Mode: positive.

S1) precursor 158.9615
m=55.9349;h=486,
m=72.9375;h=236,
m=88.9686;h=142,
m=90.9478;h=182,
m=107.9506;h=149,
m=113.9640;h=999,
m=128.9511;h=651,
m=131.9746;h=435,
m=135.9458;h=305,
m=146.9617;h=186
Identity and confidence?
Likely inorganic or metal-containing ion. RT = 516 s

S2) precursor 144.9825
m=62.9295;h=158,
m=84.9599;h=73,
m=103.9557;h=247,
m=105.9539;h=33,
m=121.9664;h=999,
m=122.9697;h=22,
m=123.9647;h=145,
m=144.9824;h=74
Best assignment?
Likely inorganic or metal-containing ion. RT = 516 s

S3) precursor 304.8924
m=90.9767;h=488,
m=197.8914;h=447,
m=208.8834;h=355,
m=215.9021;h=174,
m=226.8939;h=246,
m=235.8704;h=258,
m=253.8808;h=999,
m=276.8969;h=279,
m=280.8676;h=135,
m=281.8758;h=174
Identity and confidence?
Likely inorganic or metal-containing ion. RT = 517 s

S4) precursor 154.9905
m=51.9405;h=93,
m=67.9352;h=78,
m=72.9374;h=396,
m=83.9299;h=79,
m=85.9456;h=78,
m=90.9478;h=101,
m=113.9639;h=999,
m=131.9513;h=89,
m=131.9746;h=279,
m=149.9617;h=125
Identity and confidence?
Likely inorganic or metal-containing ion. RT = 517 s

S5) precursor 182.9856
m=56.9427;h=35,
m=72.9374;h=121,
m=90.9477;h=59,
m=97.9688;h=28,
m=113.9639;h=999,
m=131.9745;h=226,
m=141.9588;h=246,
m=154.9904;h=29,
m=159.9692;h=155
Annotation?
Likely inorganic or metal-containing ion. RT = 517 s

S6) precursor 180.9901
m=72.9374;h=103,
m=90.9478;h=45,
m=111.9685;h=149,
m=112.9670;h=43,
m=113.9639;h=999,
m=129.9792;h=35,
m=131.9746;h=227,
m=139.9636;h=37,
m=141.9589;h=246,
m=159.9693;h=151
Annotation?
Likely inorganic or metal-containing ion. RT = 518 s

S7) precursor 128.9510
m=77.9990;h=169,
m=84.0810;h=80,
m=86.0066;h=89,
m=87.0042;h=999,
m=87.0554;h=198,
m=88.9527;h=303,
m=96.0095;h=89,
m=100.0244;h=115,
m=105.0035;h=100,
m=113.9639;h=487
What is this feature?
Ion formula probably C2H3Cl2O2+. The call may need more than this one scan. Some main peaks are unassigned, so the spectrum may be mixed. RT = 518 s

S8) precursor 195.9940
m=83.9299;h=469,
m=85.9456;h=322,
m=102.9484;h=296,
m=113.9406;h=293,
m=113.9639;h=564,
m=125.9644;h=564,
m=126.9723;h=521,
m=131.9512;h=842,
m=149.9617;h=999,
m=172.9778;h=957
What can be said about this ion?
Likely inorganic or metal-containing ion. RT = 520 s

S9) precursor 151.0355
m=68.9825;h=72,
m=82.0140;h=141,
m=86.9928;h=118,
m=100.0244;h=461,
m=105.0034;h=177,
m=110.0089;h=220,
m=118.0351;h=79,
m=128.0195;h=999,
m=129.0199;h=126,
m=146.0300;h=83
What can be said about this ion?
Likely magnesium adduct ion: MgC5H7N2O2+. RT = 521 s

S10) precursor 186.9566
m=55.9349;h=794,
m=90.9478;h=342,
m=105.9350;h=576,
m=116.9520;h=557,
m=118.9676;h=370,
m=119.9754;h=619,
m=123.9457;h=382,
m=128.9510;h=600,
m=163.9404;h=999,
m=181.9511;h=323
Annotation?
Likely inorganic or metal-containing ion. RT = 523 s

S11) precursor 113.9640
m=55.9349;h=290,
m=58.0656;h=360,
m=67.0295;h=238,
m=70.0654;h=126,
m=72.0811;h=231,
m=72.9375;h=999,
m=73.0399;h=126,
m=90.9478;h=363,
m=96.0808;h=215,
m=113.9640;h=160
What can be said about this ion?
Likely iron adduct ion: FeC2H4NO+. RT = 526 s

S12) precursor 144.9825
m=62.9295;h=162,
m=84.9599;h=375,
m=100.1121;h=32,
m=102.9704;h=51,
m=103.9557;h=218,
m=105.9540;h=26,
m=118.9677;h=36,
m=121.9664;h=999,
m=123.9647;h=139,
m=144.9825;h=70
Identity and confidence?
Likely inorganic or metal-containing ion. RT = 527 s

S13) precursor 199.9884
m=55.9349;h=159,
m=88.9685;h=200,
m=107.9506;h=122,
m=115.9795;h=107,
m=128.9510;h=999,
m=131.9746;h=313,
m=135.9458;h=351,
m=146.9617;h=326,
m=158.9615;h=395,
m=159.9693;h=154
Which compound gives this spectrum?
Likely inorganic or metal-containing ion. RT = 527 s

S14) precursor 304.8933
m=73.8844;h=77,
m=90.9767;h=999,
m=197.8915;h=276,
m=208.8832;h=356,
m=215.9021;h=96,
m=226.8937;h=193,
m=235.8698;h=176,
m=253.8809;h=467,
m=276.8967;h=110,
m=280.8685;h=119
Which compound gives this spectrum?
Likely inorganic or metal-containing ion. RT = 527 s

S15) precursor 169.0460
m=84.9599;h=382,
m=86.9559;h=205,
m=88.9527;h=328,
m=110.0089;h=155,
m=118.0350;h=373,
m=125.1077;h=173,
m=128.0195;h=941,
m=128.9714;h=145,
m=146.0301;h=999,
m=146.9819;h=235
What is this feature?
Formula: undetermined. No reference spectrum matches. RT = 528 s

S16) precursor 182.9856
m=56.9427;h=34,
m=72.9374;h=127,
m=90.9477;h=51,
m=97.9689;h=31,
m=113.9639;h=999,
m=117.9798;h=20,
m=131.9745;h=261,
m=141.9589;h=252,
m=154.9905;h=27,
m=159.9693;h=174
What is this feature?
Likely inorganic or metal-containing ion. RT = 528 s

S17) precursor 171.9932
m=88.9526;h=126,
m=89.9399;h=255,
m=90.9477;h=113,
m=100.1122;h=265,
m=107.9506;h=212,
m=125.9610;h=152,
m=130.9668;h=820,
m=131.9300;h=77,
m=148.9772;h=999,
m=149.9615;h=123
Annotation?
Likely inorganic or metal-containing ion. RT = 528 s

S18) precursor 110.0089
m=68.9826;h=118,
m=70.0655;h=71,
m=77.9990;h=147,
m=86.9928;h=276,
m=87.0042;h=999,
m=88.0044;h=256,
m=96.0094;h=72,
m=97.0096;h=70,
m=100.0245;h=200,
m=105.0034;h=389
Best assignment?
Likely magnesium adduct ion: MgC3H4NO2+. RT = 528 s

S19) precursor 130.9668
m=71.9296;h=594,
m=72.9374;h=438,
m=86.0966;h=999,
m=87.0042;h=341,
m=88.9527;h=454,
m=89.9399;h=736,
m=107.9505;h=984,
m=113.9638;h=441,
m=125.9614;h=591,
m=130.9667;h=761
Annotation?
Likely iron adduct ion: FeC2H5NO2+. RT = 530 s

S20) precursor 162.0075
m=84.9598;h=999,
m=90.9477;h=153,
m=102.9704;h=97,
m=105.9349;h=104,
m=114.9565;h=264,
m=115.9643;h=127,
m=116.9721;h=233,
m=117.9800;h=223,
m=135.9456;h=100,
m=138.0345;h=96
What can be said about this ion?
Likely inorganic or metal-containing ion. RT = 530 s

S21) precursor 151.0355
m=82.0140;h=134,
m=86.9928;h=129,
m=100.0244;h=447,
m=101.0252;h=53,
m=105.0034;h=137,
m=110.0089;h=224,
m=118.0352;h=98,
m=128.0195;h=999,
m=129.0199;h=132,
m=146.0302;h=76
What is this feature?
Likely magnesium adduct ion: MgC5H7N2O2+. RT = 531 s

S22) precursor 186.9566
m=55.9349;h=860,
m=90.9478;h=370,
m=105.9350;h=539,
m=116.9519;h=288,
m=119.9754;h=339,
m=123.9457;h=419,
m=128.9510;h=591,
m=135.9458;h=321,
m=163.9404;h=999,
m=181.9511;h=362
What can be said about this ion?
Likely inorganic or metal-containing ion. RT = 533 s

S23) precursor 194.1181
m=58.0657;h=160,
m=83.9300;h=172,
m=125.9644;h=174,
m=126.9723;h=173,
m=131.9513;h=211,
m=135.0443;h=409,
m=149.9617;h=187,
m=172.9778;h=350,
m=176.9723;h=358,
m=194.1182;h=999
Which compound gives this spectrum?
Composition C11H16NO2+; not identified further. A better scan would help confirm this. Some main peaks are unassigned, so the spectrum may be mixed. RT = 535 s

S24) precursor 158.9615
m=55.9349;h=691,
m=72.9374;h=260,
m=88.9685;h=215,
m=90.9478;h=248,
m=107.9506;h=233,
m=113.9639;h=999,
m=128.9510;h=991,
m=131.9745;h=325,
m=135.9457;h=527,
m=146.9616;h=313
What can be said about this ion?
Likely inorganic or metal-containing ion. RT = 536 s

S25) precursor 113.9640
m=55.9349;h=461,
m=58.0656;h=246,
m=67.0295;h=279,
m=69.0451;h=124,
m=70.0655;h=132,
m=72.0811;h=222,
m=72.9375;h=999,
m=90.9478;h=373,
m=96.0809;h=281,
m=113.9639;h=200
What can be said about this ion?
Likely iron adduct ion: FeC2H4NO+. RT = 537 s

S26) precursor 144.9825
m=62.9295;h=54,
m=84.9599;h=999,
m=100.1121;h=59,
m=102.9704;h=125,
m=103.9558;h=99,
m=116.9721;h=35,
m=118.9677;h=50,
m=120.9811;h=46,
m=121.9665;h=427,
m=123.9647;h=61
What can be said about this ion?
Likely inorganic or metal-containing ion. RT = 537 s

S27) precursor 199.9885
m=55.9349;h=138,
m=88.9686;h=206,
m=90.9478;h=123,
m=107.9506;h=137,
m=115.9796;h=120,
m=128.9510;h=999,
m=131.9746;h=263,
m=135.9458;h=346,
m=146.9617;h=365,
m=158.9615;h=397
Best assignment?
Likely inorganic or metal-containing ion. RT = 537 s

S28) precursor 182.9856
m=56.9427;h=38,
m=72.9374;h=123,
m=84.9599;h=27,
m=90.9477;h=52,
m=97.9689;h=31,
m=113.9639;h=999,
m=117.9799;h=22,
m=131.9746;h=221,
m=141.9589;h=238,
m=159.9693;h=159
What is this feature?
Likely inorganic or metal-containing ion. RT = 538 s

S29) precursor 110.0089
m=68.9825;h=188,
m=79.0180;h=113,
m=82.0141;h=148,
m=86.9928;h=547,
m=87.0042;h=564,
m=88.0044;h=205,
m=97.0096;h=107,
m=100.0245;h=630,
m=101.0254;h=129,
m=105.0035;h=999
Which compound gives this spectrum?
Likely magnesium adduct ion: MgC3H4NO2+. RT = 539 s

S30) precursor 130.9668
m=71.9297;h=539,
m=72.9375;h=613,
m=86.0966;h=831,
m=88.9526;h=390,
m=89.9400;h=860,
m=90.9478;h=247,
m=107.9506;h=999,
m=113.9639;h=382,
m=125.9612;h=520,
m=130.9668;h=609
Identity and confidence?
Likely iron adduct ion: FeC2H5NO2+. RT = 540 s

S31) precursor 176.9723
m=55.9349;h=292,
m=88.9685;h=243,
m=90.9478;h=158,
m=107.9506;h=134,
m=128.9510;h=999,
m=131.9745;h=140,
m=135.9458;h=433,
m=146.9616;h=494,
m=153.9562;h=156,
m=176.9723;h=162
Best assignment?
Likely inorganic or metal-containing ion. RT = 540 s

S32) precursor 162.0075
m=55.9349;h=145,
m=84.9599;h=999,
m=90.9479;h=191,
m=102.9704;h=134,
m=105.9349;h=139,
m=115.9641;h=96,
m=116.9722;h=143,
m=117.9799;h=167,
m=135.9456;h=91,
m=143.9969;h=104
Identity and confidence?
Likely inorganic or metal-containing ion. RT = 541 s

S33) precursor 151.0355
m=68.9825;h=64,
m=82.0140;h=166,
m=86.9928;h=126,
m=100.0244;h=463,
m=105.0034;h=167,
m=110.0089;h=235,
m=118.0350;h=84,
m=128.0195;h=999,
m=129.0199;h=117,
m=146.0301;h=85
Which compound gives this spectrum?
Likely magnesium adduct ion: MgC5H7N2O2+. RT = 541 s

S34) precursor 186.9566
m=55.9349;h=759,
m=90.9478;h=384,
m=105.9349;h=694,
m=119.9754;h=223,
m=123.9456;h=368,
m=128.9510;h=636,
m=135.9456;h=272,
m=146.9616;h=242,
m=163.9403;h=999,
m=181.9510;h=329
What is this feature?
Likely inorganic or metal-containing ion. RT = 543 s

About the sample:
Organism or sample type: Homo sapiens
Instrument: Q Exactive
Study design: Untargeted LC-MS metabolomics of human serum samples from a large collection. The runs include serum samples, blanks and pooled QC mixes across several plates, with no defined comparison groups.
Material: serum
Study: U19 T1000 Serum Untargeted Metabolomics
